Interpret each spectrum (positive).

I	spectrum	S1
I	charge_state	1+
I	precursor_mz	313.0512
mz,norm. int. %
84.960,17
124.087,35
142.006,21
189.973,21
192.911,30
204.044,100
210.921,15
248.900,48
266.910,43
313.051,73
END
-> Best ion formula, uncertain: C12H14ClN4O2S+. tR 207 s.

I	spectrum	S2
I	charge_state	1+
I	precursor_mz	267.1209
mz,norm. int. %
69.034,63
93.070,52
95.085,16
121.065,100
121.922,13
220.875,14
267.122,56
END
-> Ion C12H20NaO5+, likely [M+Na]+ of C12H20O5; structure open. Another ion of the same compound would help confirm this. tR 206 s.
Peak assignments: 267.122 precursor; 121.065 C8H9O+; 95.085 C7H11+; 93.070 C7H9+; 69.034 C4H5O+

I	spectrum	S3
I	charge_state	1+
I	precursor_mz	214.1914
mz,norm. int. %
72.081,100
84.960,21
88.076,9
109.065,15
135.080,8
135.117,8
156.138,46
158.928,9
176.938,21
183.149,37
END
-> Mass differences fit CH5N to 183.149. Low-mass fragments fit 156.138 C9H18NO+, 88.076 C4H10NO+, 72.081 C4H10N+. Tentative formulas, best first: C11H24N3O+ (57% of fragment height). tR 201 s.

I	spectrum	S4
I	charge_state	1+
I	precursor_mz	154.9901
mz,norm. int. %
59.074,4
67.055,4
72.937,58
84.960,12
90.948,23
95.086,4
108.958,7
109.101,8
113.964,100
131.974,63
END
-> Likely inorganic or metal-containing ion. tR 205 s.

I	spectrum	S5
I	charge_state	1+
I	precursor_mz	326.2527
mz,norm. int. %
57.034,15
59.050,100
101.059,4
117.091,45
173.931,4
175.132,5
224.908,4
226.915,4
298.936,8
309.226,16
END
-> Tentatively PPG (5), CC(O)COC(C)COC(C)COC(C)COC(C)CO (C15H32O6, [M+NH4]+). Class: Organooxygen compounds. tR 206 s.
Candidates for C15H32O6 [M+NH4]+, with the chance of each: PPG (5), CC(O)COC(C)COC(C)COC(C)COC(C)CO: 69%; OCCCOCCCOCCCOCCCOCCCO: 9%; CC(O)COCC(C)OC(C)COCC(C)OC(C)CO: 3%; not listed: 19%
Peak assignments: 309.226 C15H33O6+; 175.132 C9H19O3+; 117.091 C6H13O2+; 59.050 C3H7O+; 57.034 C3H5O+

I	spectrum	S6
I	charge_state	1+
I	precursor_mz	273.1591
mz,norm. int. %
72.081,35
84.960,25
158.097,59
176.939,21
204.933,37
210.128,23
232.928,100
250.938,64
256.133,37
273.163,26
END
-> Best ion formula, uncertain: C16H21N2O2+. Much of the strong signal is not assigned to this ion. tR 202 s.

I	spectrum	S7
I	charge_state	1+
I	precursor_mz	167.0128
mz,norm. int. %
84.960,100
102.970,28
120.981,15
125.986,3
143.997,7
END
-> Likely inorganic or metal-containing ion. tR 202 s.

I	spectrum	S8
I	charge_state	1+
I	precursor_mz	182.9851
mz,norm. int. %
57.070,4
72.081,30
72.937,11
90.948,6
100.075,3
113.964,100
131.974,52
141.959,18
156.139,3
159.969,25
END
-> Likely iron adduct ion: FeC5H7N2O2+. tR 205 s.
